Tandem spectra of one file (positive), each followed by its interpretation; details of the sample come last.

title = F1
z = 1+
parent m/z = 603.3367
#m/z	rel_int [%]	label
227.1277	100	C12H19O4+
125.0962	64	C8H13O+
189.1121	64	C9H17O4+
415.2323	47	C21H35O8+ (C9H16O4 lost)
397.2220	47	C21H33O7+
97.1016	42	C7H13+
153.0909	24	C9H13O2+
171.1015	16	C9H15O3+
228.1311	15
567.3161	14	C30H47O10+ (2 H2O lost)
END
Ion formula probably C30H51O12+. It comes off at 4.9 min.

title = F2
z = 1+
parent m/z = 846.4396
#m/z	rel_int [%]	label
119.0858	100	C9H11+
135.0805	29	C9H11O+
415.2113	17	C24H31O6+
120.0890	9
281.1382	6	C15H21O5+
107.0859	5	C8H11+
416.2147	5
END
Ion formula probably C48H64NO12+. This ion alone may not settle the call. Estimated probability 0.59. It comes off at 4.9 min.

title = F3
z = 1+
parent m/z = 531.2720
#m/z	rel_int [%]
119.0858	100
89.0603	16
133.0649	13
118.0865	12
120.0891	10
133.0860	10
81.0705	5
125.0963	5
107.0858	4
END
Fragments with one fitting formula: 133.0860 C6H13O3+, 119.0858 C9H11+, 118.0865 C5H12NO2+, 89.0603 C4H9O2+. It comes off at 4.9 min.

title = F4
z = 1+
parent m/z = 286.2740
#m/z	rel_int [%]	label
268.2634	100	C17H34NO+ (H2O lost)
269.2668	23
238.2528	16	C16H32N+ (CH4O2 lost)
250.2528	11	C17H32N+ (2 H2O lost)
106.0866	10	C4H12NO2+ (C13H24 lost)
95.0860	8	C7H11+ (C10H25NO2 lost)
81.0705	7	C6H9+
268.2365	5
88.0762	5	C4H10NO+ (C13H26O lost)
83.0861	5	C6H11+
END
Likely formula C17H35NO2 ([M+H]+, ion C17H36NO2+). Estimated probability 0.97. It comes off at 4.9 min.

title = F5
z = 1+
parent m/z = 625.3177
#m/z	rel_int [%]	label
625.3185	100	C30H50NaO12+ (precursor)
437.2139	29	C21H34NaO8+ (C9H16O4 lost)
211.0940	27	C9H16NaO4+
89.0602	24	C4H9O2+
227.1275	17	C12H19O4+
133.0860	13	C6H13O3+
125.0962	12	C8H13O+
189.1120	8	C9H17O4+
97.1016	8	C7H13+
438.2176	8
END
Ion formula probably C30H50NaO12+. It comes off at 4.9 min.

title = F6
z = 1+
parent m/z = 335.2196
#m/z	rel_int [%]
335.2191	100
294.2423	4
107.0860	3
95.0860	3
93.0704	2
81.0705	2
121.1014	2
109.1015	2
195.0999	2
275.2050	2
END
Ion formula C18H32NaO4+; adduct and structure open. It comes off at 4.9 min.

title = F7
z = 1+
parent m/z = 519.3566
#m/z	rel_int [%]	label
320.2946	100	C21H38NO+ (C12H9NO2 lost)
321.2979	28
519.3568	11	C33H47N2O3+ (precursor)
200.0682	6
END
Ion formula probably C33H47N2O3+. Estimated probability 0.51. It comes off at 4.9 min.

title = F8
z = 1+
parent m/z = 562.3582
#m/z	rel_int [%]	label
89.0603	100	C4H9O2+
125.0963	79	C8H13O+
95.0861	67	C7H11+
227.1277	66	C12H19O4+
189.1122	59	C9H17O4+
133.0861	54	C6H13O3+
97.1016	43	C7H13+
385.2223	42	C20H33O7+ (C8H19NO3 lost)
527.3201	40	C28H47O9+ (H2O + NH3 lost)
109.1016	34	C8H13+
END
Ion formula probably C28H52NO10+. This ion alone may not settle the call. Estimated probability 0.52. It comes off at 4.9 min.

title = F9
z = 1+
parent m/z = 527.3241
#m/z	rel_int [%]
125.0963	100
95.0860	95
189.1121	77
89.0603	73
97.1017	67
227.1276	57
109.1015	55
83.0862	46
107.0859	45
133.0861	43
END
Fragments with one fitting formula: 133.0861 C6H13O3+, 125.0963 C8H13O+, 109.1015 C8H13+, 107.0859 C8H11+, 97.1017 C7H13+, 95.0860 C7H11+, 89.0603 C4H9O2+, 83.0862 C6H11+. It comes off at 4.9 min.

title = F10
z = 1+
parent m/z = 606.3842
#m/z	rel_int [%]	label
89.0603	100	C4H9O2+
133.0861	53	C6H13O3+
227.1277	44	C12H19O4+
125.0963	42	C8H13O+
189.1122	39	C9H17O4+
97.1017	29	C7H13+
81.0706	24	C6H9+
95.0861	23	C7H11+
107.0859	22	C8H11+
245.1424	17
END
Ion formula probably C30H56NO11+. It comes off at 4.9 min.

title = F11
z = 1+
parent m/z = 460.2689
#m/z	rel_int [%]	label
119.0858	100	C9H11+
135.0806	29	C9H11O+
107.0860	17	C8H11+
125.0963	16	C8H13O+
120.0906	12
227.1275	10	C12H19O4+
95.0861	9	C7H11+
81.0713	9
109.1028	7
97.1028	7
END
Ion formula probably C26H38NO6+. A better scan would help confirm this. Estimated probability 0.86. It comes off at 4.9 min.

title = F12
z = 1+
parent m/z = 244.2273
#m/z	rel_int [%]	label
244.2270	100	C14H30NO2+ (precursor)
227.2004	90	C14H27O2+ (NH3 lost)
95.0860	34	C7H11+ (C7H19NO2 lost)
226.2165	28	C14H28NO+ (H2O lost)
85.1018	23	C6H13+ (C8H17NO2 lost)
109.1015	20	C8H13+ (C6H17NO2 lost)
228.2039	17
183.1744	15	C12H23O+ (C2H7NO lost)
81.0705	10	C6H9+ (C8H21NO2 lost)
83.0861	9	C6H11+ (C8H19NO2 lost)
END
[M+H]+ of C14H29NO2; a weak lead is N-lauroylethanolamine, CCCCCCCCCCCC(=O)NCCO or something close to it. Class: Organonitrogen compounds. Estimated probability 0.52. It comes off at 4.9 min.
Structure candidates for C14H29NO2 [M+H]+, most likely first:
0.52 N-lauroylethanolamine, CCCCCCCCCCCC(=O)NCCO
0.11 N-(3-hydroxypropyl)undecanamide, CCCCCCCCCCC(=O)NCCCO
0.05 2-aminoethyl dodecanoate, CCCCCCCCCCCC(=O)OCCN
0.32 not listed

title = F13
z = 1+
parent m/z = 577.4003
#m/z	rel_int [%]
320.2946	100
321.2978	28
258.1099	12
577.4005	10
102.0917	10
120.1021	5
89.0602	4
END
Fragments with one fitting formula: 120.1021 C5H14NO2+, 102.0917 C5H12NO+. It comes off at 5.0 min.

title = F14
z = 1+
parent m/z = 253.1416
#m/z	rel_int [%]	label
253.1411	100	C12H22NaO4+ (precursor)
95.0861	19	C7H11+ (C5H11NaO4 lost)
81.0704	16	C6H9+ (C6H13NaO4 lost)
109.1015	12	C8H13+ (C4H9NaO4 lost)
107.0859	11	C8H11+ (C4H11NaO4 lost)
217.1953	10
93.0703	10	C7H9+ (C5H13NaO4 lost)
83.0861	9	C6H11+ (C6H11NaO4 lost)
133.1014	9	C10H13+ (C2H9NaO4 lost)
121.1013	8	C9H13+ (C3H9NaO4 lost)
END
Likely formula C12H22O4 ([M+Na]+, ion C12H22NaO4+). This ion alone may not settle the call. Estimated probability 0.87. It comes off at 5.0 min.

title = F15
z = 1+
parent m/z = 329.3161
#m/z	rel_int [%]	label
268.2632	100	C17H34NO+ (C2H7NO lost)
269.2664	23
329.3158	12	C19H41N2O2+ (precursor)
END
[M+H]+ of C19H40N2O2; probably N,N-dimethyl-3-(tetradecanoylamino)propan-1-amine oxide, CCCCCCCCCCCCCC(=O)NCCC[N+](C)(C)[O-] or a near isomer. Estimated probability 0.72. It comes off at 5.0 min.
Structure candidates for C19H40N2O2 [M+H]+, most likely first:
0.72 N,N-dimethyl-3-(tetradecanoylamino)propan-1-amine oxide, CCCCCCCCCCCCCC(=O)NCCC[N+](C)(C)[O-]
0.28 not listed

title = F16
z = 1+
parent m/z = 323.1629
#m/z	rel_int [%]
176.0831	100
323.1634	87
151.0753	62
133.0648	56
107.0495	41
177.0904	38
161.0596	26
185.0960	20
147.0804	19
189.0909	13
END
Ranked ion formulas (unconfirmed): C21H23O3+ (90% of fragment height); C16H24ClN4O+ (100% of fragment height). Fragments with one fitting formula: 107.0495 C7H7O+. It comes off at 5.0 min.

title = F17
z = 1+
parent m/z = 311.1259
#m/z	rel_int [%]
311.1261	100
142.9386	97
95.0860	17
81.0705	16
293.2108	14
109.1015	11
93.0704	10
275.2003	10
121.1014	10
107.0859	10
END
Fragments with one fitting formula: 121.1014 C9H13+, 109.1015 C8H13+, 107.0859 C8H11+, 95.0860 C7H11+, 93.0704 C7H9+, 81.0705 C6H9+. It comes off at 5.0 min.

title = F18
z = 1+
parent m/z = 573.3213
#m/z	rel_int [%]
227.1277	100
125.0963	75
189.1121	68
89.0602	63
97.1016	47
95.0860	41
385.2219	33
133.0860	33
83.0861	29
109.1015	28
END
Fragments with one fitting formula: 133.0860 C6H13O3+, 125.0963 C8H13O+, 109.1015 C8H13+, 97.1016 C7H13+, 95.0860 C7H11+, 89.0602 C4H9O2+, 83.0861 C6H11+. It comes off at 5.0 min.

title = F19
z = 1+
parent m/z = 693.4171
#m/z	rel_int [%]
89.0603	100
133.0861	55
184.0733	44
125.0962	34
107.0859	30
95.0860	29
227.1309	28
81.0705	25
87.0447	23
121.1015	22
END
Fragments with one fitting formula: 133.0861 C6H13O3+, 125.0962 C8H13O+, 121.1015 C9H13+, 107.0859 C8H11+, 95.0860 C7H11+, 89.0603 C4H9O2+, 87.0447 C4H7O2+, 81.0705 C6H9+. It comes off at 5.0 min.

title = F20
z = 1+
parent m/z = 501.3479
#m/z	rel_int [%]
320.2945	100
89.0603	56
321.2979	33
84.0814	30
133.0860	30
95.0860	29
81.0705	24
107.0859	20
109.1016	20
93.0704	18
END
Fragments with one fitting formula: 133.0860 C6H13O3+, 109.1016 C8H13+, 107.0859 C8H11+, 95.0860 C7H11+, 93.0704 C7H9+, 89.0603 C4H9O2+, 84.0814 C5H10N+, 81.0705 C6H9+. It comes off at 5.0 min.

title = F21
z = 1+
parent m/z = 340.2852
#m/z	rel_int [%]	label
280.2633	100	C18H34NO+ (C2H4O2 lost)
263.2410	43
102.0554	36	C4H8NO2+
262.2528	30	C18H32N+ (C2H6O3 lost)
281.2668	26
95.0860	16	C7H11+
109.0651	16	C7H9O+
81.0705	15	C6H9+
264.2397	12
109.1015	11	C8H13+
END
Ion formula C20H38NO3+; adduct and structure open. Estimated probability 1.00. It comes off at 5.0 min.
Structure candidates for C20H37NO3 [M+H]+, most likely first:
0.19 N-[(E,2S)-1-hydroxy-3-oxooctadec-4-en-2-yl]acetamide, CCCCCCCCCCCCCC=CC(=O)C(CO)NC(C)=O
0.81 not listed

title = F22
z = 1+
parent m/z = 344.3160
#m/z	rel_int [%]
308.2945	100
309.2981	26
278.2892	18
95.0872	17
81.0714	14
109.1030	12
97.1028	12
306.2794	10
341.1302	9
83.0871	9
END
Ion formula C20H42NO3+; adduct and structure open. A better scan would help confirm this. It comes off at 5.0 min.

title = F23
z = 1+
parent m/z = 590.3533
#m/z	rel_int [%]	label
227.1276	100	C12H19O4+
89.0602	65	C4H9O2+
189.1121	64	C9H17O4+
125.0963	63	C8H13O+
385.2218	42	C20H33O7+
133.0860	39	C6H13O3+
97.1016	36	C7H13+
95.0860	34	C7H11+
555.3151	28	C29H47O10+ (H2O + NH3 lost)
213.1118	26	C11H17O4+
END
Ion formula probably C29H52NO11+. It comes off at 5.0 min.

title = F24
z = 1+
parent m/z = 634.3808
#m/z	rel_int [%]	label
89.0603	100	C4H9O2+
133.0861	63	C6H13O3+
227.1274	55	C12H19O4+
125.0963	40	C8H13O+
189.1122	32	C9H17O4+
97.1017	27	C7H13+
411.2376	22	C22H35O7+
95.0860	22	C7H11+
107.0858	22	C8H11+
87.0446	22	C4H7O2+
END
Likely formula C31H52O12 ([M+NH4]+, ion C31H56NO12+). Estimated probability 0.85. It comes off at 5.0 min.

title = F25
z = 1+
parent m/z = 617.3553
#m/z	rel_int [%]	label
89.0602	100	C4H9O2+
133.0860	54	C6H13O3+
227.1274	53	C12H19O4+
125.0962	45	C8H13O+
189.1121	36	C9H17O4+
97.1016	31	C7H13+
95.0860	24	C7H11+
81.0705	22	C6H9+
107.0859	22	C8H11+
87.0446	21	C4H7O2+
END
Ion formula probably C31H53O12+. This ion alone may not settle the call. Estimated probability 0.75. It comes off at 5.0 min.

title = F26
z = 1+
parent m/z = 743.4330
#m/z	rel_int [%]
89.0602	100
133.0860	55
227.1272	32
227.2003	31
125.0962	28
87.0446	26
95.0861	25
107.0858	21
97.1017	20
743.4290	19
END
Ranked ion formulas (unconfirmed): C35H68O14P+ (100% of fragment height); C40H64NaO11+ (100% of fragment height). Fragments with one fitting formula: 133.0860 C6H13O3+, 125.0962 C8H13O+, 107.0858 C8H11+, 97.1017 C7H13+, 95.0861 C7H11+, 89.0602 C4H9O2+, 87.0446 C4H7O2+. It comes off at 5.0 min.

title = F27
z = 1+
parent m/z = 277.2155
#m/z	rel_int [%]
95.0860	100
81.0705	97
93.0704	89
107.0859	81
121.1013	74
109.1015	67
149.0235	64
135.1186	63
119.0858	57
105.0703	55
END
Ranked ion formulas (unconfirmed): C18H29O2+ (76% of fragment height). Fragments with one fitting formula: 121.1013 C9H13+, 119.0858 C9H11+, 109.1015 C8H13+, 107.0859 C8H11+, 105.0703 C8H9+, 95.0860 C7H11+, 93.0704 C7H9+, 81.0705 C6H9+. It comes off at 5.0 min.

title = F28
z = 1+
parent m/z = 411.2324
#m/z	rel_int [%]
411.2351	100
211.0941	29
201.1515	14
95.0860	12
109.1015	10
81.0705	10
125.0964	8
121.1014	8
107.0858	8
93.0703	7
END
Fragments with one fitting formula: 125.0964 C8H13O+, 121.1014 C9H13+, 109.1015 C8H13+, 107.0858 C8H11+, 95.0860 C7H11+, 93.0703 C7H9+, 81.0705 C6H9+. It comes off at 5.0 min.

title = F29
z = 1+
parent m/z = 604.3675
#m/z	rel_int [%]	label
89.0602	100	C4H9O2+
227.1276	84	C12H19O4+
125.0962	53	C8H13O+
133.0860	48	C6H13O3+
189.1121	43	C9H17O4+
97.1016	33	C7H13+
109.1015	28	C8H13+
399.2379	26	C21H35O7+
95.0860	24	C7H11+
87.0446	22	C4H7O2+
END
Ion formula probably C30H54NO11+. It comes off at 5.0 min.

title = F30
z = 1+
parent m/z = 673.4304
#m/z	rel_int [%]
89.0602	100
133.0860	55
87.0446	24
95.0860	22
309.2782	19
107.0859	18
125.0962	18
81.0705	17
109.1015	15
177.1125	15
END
Ranked ion formulas (unconfirmed): C39H61O9+ (96% of fragment height). Top candidate: [M+H]+ of C39H60O9. Under C39H61O9+: assigned ions: 309.2782 C20H37O2+, 125.0962 C8H13O+, 109.1015 C8H13+, 107.0859 C8H11+, 95.0860 C7H11+, 87.0446 C4H7O2+, 81.0705 C6H9+. It comes off at 5.0 min.

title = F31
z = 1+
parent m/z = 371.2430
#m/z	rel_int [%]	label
85.0290	100	C4H5O2+
125.0962	55	C8H13O+
97.1016	49	C7H13+
371.2426	43	C20H35O6+ (precursor)
189.1120	41	C9H17O4+ (C11H18O2 lost)
127.1118	29	C8H15O+
109.1015	21	C8H13+
268.2633	20
83.0861	16	C6H11+
107.0858	15	C8H11+
END
Likely formula C20H34O6 ([M+H]+, ion C20H35O6+). Estimated probability 0.79. It comes off at 5.0 min.

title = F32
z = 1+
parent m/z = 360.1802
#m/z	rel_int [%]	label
149.0597	100	C9H9O2+
106.0502	51
132.1020	27
255.2317	20
150.0632	19
125.0963	17	C8H13O+
105.0338	15	C7H5O+
203.1275	11	C10H19O4+ (C10H7NO lost)
95.0860	9	C7H11+
109.1014	8	C8H13+
END
Ion formula probably C20H26NO5+. A better scan would help confirm this. Estimated probability 0.70. It comes off at 5.0 min.

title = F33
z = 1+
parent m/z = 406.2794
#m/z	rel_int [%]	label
201.1484	100	C11H21O3+
245.1381	51	C12H21O5+ (C8H19NO2 lost)
227.1276	47
371.2427	33	C20H35O6+ (H2O + NH3 lost)
125.0962	32	C8H13O+
189.1120	32	C9H17O4+
127.1118	21	C8H15O+
97.1016	20	C7H13+
202.1517	15
372.2457	9
END
Ion formula probably C20H40NO7+. It comes off at 5.0 min.

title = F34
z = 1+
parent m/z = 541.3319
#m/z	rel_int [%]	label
125.0963	100	C8H13O+
189.1121	87	C9H17O4+
109.1015	71	C8H13+
97.1016	68	C7H13+
227.1276	65	C12H19O4+
369.2269	44	C20H33O6+ (C7H17NaO3 lost)
89.0602	44	C4H9O2+
107.0859	35	C8H11+
399.2372	32
541.3370	31	C27H50NaO9+ (precursor)
END
Ion formula probably C27H50NaO9+. This spectrum alone may not be enough to confirm it. Estimated probability 0.60. It comes off at 5.0 min.
Structure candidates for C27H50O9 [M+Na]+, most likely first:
0.08 CCCCCCCCC(CC(=O)O)OC(=O)CC(CCCCCCC)OC1OC(C)C(O)C(O)C1O (in silico)
0.03 CCCCCCCC(CC(=O)OC)OC(=O)CC(CCCCCCC)OC1OC(C)C(O)C(O)C1O (in silico)
0.89 not listed

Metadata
Listed for the study as a whole: Homo sapiens, environmental samples
Acquired on: Orbitrap (Q-Exactive)
Study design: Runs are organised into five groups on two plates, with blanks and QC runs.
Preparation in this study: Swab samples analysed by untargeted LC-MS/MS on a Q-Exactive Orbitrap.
Material: swab
Accession: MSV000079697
